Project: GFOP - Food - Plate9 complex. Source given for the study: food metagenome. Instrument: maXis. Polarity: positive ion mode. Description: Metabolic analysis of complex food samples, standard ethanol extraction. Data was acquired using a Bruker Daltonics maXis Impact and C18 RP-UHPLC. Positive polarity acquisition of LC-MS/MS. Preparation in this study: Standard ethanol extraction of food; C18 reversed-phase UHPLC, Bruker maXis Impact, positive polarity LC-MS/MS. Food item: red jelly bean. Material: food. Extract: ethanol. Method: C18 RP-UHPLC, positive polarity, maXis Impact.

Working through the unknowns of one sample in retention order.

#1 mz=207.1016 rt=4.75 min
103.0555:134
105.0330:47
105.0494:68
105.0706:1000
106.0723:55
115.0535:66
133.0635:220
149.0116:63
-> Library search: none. Tentative formulas, best first: C12H15O3+ 0.49. Small ions: 105.0706 C8H9+.

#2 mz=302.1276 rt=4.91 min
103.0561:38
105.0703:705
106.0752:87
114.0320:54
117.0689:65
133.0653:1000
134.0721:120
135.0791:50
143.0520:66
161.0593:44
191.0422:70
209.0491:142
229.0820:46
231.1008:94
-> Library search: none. No formula scored well. Small ions: 134.0721 C7H8N3+, 105.0703 C8H9+.

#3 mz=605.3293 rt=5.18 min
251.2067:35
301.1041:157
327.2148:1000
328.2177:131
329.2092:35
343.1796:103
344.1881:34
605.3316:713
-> Ion formula probably C31H50NaO10+. Another ion of the same compound would help confirm this.
Annotated peaks: 327.2148 C16H32NaO5+ | 605.3316 C31H50NaO10+ precursor

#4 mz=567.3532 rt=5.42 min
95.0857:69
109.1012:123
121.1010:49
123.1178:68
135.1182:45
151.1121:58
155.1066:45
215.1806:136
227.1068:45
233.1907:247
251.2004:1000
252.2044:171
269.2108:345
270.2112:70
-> Ion formula probably C31H51O9+.

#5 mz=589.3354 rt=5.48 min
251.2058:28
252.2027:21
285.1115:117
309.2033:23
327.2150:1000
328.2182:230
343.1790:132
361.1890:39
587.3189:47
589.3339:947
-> [M+Na]+ of C31H50O9; a weak lead is CC1(CO)C2CC3(C(C=O)CCC13)C(OC(=O)CCCCCCCC(O)C(O)CCCCCCO)C=C2C(=O)O or something close to it.
Annotated peaks: 285.1115 C15H18NaO4+ | 327.2150 C16H32NaO5+ | 589.3339 C31H50NaO9+ precursor
Ranked candidates for C31H50O9 [M+Na]+: CC1(CO)C2CC3(C(C=O)CCC13)C(OC(=O)CCCCCCCC(O)C(O)CCCCCCO)C=C2C(=O)O 0.55 | none of these 0.45

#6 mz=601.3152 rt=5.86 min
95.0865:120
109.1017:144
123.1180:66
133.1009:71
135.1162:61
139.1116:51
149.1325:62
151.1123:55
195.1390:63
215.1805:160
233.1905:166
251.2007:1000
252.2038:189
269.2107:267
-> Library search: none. No formula scored well. Small ions: 151.1123 C10H15O+, 109.1017 C8H13+.

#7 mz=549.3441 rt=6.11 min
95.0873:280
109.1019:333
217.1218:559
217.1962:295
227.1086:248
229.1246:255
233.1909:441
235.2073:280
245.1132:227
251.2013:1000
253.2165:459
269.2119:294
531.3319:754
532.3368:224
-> Ion C31H49O8+, likely [M+H]+ of C31H48O8; structure open.
Annotated peaks: 109.1019 C8H13+ | 217.1962 C16H25+ | 233.1909 C16H25O+ | 235.2073 C16H27O+ | 251.2013 C16H27O2+ | 253.2165 C16H29O2+ | 269.2119 C16H29O3+

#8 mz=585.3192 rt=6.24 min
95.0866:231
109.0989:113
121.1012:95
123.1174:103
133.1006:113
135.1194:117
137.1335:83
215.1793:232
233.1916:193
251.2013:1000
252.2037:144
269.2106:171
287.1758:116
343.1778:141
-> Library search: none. No formula scored well. Small ions: 137.1335 C10H17+, 123.1174 C9H15+, 121.1012 C9H13+.

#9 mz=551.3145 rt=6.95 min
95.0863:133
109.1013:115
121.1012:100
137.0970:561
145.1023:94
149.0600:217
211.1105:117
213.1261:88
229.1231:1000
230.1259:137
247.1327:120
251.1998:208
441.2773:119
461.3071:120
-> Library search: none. No formula scored well. Small ions: 137.0970 C9H13O+, 121.1012 C9H13+, 109.1013 C8H13+, 95.0863 C7H11+.

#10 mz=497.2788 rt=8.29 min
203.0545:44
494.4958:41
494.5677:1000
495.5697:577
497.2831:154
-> Composition C28H43NaO4P+; not identified further. Another ion of the same compound would help confirm this. Much of the strong signal is not assigned to this ion.

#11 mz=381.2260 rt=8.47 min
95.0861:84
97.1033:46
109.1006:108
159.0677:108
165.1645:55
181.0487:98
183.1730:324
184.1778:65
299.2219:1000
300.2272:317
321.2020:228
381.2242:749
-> Ion formula probably C19H34NaO6+.

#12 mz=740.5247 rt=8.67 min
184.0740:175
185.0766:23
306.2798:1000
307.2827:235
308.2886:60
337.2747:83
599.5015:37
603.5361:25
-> [M+H]+ of C41H74NO8P; a weak lead is LNAPE 18:2/N-18:2, CCCCCC=CCC=CCCCCCCCC(=O)NCCOP(=O)(O)OCC(O)COC(=O)CCCCCCCC=CCC=CCCCCC or something close to it.
Annotated peaks: 184.0740 C5H15NO4P+ | 306.2798 C20H36NO+ | 337.2747 C21H37O3+
Ranked candidates for C41H74NO8P [M+H]+: LNAPE 18:2/N-18:2, CCCCCC=CCC=CCCCCCCCC(=O)NCCOP(=O)(O)OCC(O)COC(=O)CCCCCCCC=CCC=CCCCCC 0.65 | none of these 0.35

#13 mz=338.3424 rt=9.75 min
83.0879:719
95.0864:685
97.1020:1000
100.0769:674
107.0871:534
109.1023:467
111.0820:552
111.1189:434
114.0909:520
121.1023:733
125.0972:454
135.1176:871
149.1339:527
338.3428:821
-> Ion C22H44NO+, likely [M+H]+ of C22H43NO; structure open. This scan alone may not settle the call.
Annotated peaks: 95.0864 C7H11+ | 97.1020 C7H13+ | 100.0769 C5H10NO+ | 109.1023 C8H13+ | 114.0909 C6H12NO+ | 121.1023 C9H13+ | 125.0972 C8H13O+ | 135.1176 C10H15+ | 149.1339 C11H17+ | 338.3428 C22H44NO+ precursor

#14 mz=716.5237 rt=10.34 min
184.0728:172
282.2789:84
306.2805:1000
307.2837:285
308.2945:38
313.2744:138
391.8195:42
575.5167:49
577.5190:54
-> Ion C39H75NO8P+, likely [M+H]+ of C39H74NO8P; structure open.
Annotated peaks: 184.0728 C9H12O4+• | 306.2805 C20H36NO+ | 313.2744 C19H37O3+ | 575.5167 C34H72O4P+
Ranked candidates for C39H74NO8P [M+H]+: LNAPE 16:0/N-18:2, CCCCCC=CCC=CCCCCCCCC(=O)NCCOP(=O)(O)OCC(O)COC(=O)CCCCCCCCCCCCCCC 0.30 | CCCCCC=CCC=CCCCCCCCC(=O)NCCOP(=O)(O)OCC(COCCCCCCCCCCCCCC)OC(C)=O 0.08 | CCCCCC=CCC=CCCCCCCCC(=O)NCCOP(=O)(O)OCC(COCCCCCCCCCCC(C)C)OC(=O)CC 0.04 | none of these 0.58

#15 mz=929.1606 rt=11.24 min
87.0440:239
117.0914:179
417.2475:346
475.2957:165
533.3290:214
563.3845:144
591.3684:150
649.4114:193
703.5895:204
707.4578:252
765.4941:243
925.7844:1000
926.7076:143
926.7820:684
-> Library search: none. No formula scored well. Small ions: 117.0914 C6H13O2+, 87.0440 C4H7O2+.

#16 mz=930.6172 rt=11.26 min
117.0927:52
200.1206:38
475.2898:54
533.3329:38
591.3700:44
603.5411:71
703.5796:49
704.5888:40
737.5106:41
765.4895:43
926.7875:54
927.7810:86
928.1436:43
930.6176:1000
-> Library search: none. No formula scored well.

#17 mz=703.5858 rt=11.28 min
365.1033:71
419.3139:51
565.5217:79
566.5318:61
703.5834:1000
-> Ion formula probably C42H80NaO6+.

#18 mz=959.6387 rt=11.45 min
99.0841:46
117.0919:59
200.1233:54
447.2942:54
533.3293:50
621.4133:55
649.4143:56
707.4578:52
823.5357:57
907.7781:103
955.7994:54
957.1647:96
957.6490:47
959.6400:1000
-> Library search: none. No formula scored well. Small ions: 117.0919 C6H13O2+.

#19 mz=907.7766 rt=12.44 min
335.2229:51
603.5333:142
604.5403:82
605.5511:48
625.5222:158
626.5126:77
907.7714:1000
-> Ion C57H104NaO6+, likely [M+Na]+ of C57H104O6; structure open. Class: Glycerolipids.
Annotated peaks: 335.2229 C20H31O4+ | 603.5333 C37H72NaO4+ | 625.5222 C41H69O4+ | 907.7714 C57H104NaO6+ precursor

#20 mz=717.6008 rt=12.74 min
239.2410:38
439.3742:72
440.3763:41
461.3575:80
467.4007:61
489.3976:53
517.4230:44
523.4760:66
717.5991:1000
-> Ion formula probably C43H82NaO6+.
